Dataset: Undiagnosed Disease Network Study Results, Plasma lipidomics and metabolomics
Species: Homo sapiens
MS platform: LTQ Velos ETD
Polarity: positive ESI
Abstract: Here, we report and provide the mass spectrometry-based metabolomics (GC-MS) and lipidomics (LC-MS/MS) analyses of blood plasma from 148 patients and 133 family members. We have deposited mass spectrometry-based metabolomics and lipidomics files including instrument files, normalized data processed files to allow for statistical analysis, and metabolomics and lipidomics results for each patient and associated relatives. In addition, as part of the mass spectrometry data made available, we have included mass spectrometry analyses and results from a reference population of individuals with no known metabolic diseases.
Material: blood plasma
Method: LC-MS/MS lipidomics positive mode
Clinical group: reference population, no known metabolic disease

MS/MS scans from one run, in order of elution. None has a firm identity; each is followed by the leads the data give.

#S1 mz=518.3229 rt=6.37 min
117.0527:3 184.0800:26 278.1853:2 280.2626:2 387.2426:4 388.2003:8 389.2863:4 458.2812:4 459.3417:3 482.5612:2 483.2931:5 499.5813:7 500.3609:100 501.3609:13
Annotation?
Composition C26H49NO7P+; not identified further. A better scan would help confirm this. Some main peaks are unassigned, so the spectrum may be mixed.

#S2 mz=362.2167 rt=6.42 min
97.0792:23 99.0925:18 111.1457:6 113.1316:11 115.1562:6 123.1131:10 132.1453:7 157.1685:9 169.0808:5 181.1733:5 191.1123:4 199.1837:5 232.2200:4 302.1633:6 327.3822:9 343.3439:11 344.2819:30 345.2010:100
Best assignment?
Composition C17H32NO7+; not identified further. A better scan would help confirm this.

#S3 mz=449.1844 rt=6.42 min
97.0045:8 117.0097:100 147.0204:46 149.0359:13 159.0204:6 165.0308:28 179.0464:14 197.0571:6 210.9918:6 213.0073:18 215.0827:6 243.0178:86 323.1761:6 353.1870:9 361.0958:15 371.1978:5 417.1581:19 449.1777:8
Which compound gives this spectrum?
Ion formula probably C20H35O7P2+.
Peaks:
- 417.1581 = C19H31O6P2+ (CH4O lost)
- 361.0958 = C15H23O6P2+ (C5H12O lost)
- 353.1870 = C19H30O4P+ (CH5O3P lost)
- 323.1761 = C18H28O3P+
- 243.0178 = C6H13O6P2+
- 215.0827 = C10H16O3P+
- 213.0073 = C5H11O5P2+
- 210.9918 = C5H9O5P2+
- 179.0464 = C6H12O4P+
- 165.0308 = C5H10O4P+
- 159.0204 = C6H8O3P+
- 149.0359 = C5H10O3P+
- 147.0204 = C5H8O3P+
- 97.0045 = CH6O3P+
